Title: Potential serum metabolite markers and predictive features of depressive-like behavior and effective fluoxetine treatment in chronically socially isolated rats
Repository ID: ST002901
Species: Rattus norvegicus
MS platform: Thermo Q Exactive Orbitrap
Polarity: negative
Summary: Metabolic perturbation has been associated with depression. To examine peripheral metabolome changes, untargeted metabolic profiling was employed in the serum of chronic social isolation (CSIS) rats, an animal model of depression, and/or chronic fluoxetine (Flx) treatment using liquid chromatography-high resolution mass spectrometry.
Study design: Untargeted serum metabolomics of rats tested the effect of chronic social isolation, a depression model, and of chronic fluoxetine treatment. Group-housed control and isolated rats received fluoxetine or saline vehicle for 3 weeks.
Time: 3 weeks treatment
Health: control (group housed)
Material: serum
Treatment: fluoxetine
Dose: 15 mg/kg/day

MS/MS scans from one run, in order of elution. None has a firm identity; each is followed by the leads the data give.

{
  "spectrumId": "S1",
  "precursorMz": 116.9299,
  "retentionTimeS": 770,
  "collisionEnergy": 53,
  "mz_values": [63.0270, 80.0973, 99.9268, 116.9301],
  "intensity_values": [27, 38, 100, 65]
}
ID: Reads as inorganic or metal-containing ion. This scan alone may not settle the call. Estimated probability 0.78. The spectrum may be mixed.

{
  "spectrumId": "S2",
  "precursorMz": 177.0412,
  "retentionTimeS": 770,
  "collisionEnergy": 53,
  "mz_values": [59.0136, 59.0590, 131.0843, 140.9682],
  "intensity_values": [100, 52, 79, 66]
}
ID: Tentative composition C7H5N4O2-. Much of the strong signal is not assigned to this ion.

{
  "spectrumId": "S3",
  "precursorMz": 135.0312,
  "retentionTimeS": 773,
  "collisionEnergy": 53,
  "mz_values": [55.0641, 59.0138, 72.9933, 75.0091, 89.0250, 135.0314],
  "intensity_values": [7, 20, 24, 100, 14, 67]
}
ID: No confident formula. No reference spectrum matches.

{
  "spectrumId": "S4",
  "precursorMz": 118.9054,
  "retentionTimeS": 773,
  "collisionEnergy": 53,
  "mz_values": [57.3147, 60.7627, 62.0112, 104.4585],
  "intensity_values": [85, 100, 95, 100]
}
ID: Reads as inorganic or metal-containing ion. This scan alone may not settle the call. Estimated probability 0.78.

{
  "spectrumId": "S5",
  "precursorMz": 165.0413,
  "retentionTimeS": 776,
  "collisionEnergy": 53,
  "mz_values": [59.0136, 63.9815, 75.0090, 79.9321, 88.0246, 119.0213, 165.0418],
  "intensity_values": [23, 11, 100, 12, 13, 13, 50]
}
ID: No confident formula. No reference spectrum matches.

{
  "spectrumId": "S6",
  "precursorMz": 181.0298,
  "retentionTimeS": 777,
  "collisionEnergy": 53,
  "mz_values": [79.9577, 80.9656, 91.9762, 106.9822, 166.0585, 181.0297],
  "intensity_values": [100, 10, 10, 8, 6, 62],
  "assignment": ["", "HO3S-", "", "", "", "precursor"]
}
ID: Tentatively NC(=O)CNCCS(=O)(=O)O or a related isomer (C4H10N2O4S, [M-H]-). Estimated probability 0.60.
Possible structures for C4H10N2O4S [M-H]- (probability): NC(=O)CNCCS(=O)(=O)O: 0.41 | 2-[(2-aminoacetyl)amino]ethanesulfonic acid, NCC(=O)NCCS(=O)(=O)O: 0.04 | something else: 0.55

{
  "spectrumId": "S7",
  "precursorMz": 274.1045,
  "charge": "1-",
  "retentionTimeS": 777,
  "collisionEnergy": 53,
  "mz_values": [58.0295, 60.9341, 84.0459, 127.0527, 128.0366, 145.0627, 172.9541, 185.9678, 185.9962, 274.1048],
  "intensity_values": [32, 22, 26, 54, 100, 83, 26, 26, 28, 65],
  "assignment": ["C2H4NO-", "", "C4H6NO-", "C5H7N2O2-", "C5H6NO3-", "C5H9N2O3-", "", "", "", "precursor"]
}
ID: C10H16N3O6-; most likely C10H17N3O6 as [M-H]-. No structure assigned. This scan alone may not settle the call. Estimated probability 0.85.
Possible structures for C10H17N3O6 [M-H]- (probability): gamma-Glutamylglutamine, NC(=O)CCC(NC(=O)CCC(N)C(=O)O)C(=O)O: 0.28 | something else: 0.72

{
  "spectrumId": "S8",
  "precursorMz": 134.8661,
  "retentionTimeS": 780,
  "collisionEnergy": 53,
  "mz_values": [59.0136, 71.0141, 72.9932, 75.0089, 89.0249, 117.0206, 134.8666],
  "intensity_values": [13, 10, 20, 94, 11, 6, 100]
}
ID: No confident formula. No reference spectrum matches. The spectrum may be mixed.

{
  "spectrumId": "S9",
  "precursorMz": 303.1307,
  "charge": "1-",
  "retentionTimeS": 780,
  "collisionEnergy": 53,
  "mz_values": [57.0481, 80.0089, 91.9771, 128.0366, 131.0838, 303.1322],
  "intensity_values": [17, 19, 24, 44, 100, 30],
  "assignment": ["", "", "", "C5H6NO3-", "C5H11N2O2-", "precursor"]
}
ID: Tentatively gamma-glutamylcitrulline, NC(=O)NCCCC(NC(=O)CCC(N)C(=O)O)C(=O)O or a related isomer (C11H20N4O6, [M-H]-). Estimated probability 0.51.
Possible structures for C11H20N4O6 [M-H]- (probability): gamma-glutamylcitrulline, NC(=O)NCCCC(NC(=O)CCC(N)C(=O)O)C(=O)O: 0.42 | nopaline, N=C(NCCCC(N)C(=O)O)NC(CCC(=O)O)C(=O)O: 0.13 | something else: 0.45

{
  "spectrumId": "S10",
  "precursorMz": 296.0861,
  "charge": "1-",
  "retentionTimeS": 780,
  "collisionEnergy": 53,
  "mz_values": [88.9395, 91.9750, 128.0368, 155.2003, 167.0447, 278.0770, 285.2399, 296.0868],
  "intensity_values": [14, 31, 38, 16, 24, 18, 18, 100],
  "assignment": ["", "", "C6H5N2Na-•", "", "C5H8N2NaO3-", "C10H13N3NaO5- (loss of H2O)", "", "precursor"]
}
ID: C10H15N3NaO6-; most likely C10H17N3O6 as [M+Na-2H]-. No structure assigned. Another ion of the same compound would help confirm this. Estimated probability 0.85.

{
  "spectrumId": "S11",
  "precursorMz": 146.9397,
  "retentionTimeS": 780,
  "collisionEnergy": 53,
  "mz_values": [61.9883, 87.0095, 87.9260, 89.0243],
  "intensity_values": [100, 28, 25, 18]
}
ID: Reads as inorganic or metal-containing ion. This scan alone may not settle the call. Estimated probability 0.78. The spectrum may be mixed.

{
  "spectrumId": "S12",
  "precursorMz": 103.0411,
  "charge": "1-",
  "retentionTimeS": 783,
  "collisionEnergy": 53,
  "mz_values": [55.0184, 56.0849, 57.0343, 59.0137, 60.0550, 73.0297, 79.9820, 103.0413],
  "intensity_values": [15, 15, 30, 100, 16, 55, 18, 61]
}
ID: No confident formula. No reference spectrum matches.

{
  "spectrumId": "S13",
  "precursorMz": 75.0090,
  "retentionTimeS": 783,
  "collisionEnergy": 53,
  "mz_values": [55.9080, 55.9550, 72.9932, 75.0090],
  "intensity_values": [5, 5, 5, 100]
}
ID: Tentative composition C2H3O3-.

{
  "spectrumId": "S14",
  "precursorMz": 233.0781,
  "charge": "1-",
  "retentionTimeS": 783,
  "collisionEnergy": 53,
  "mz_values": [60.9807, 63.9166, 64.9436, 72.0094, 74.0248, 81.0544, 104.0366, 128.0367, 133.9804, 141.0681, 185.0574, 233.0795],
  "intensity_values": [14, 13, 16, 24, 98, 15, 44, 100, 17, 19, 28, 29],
  "assignment": ["", "", "", "C2H2NO2-", "C2H4NO2-", "", "C3H6NO3-", "", "", "C6H9N2O2- (loss of C2H4O4)", "C7H9N2O4- (loss of CH4O2)", "precursor"]
}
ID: The ion is C8H13N2O6-. Estimated probability 0.99.

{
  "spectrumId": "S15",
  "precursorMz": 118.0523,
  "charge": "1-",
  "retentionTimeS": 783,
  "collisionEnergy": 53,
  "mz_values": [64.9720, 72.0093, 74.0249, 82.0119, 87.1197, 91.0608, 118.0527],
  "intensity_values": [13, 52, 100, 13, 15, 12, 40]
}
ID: No confident formula. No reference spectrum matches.

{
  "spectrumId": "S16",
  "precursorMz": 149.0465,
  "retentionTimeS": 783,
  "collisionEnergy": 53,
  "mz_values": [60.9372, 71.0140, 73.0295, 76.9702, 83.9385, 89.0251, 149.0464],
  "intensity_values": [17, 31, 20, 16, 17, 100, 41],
  "assignment": ["", "C3H3O2- (loss of C2H6O3)", "C3H5O2- (loss of C2H4O3)", "", "", "C3H5O3- (loss of C2H4O2)", "precursor"]
}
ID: Tentative composition C5H9O5-. Estimated probability 0.72.

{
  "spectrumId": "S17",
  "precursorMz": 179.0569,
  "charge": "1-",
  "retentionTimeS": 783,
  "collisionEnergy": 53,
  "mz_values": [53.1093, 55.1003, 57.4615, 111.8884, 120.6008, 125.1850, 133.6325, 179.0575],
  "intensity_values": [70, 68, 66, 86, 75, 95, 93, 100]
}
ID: Tentative composition C7H7N4O2-. This scan alone may not settle the call. Much of the strong signal is not assigned to this ion.

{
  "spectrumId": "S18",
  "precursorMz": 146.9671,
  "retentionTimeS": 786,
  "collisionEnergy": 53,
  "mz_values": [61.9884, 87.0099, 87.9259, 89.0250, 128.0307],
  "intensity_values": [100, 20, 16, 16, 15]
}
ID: Reads as inorganic or metal-containing ion. This scan alone may not settle the call. Estimated probability 0.78. The spectrum may be mixed.

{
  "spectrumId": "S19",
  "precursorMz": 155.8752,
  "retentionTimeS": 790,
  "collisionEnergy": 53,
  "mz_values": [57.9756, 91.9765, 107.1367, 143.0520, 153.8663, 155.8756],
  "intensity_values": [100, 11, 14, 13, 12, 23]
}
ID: Reads as inorganic or metal-containing ion. Estimated probability 0.65.

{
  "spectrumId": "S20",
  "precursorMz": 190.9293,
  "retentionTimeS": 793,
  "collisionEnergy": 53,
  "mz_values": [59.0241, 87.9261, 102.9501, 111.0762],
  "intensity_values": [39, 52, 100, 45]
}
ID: Reads as inorganic or metal-containing ion. This scan alone may not settle the call. Estimated probability 0.78.

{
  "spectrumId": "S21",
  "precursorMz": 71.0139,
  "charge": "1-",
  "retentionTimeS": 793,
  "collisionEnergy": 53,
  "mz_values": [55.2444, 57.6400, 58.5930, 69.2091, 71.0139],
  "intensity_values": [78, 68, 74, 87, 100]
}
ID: Tentative composition C3H3O2-. Another ion of the same compound would help confirm this. Much of the strong signal is not assigned to this ion.

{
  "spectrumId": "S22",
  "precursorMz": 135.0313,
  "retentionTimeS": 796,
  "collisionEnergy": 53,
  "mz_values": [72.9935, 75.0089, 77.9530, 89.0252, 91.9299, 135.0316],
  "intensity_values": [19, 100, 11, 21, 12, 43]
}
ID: Losses from the precursor: CH2O2 to 89.0252. No confident formula. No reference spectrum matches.
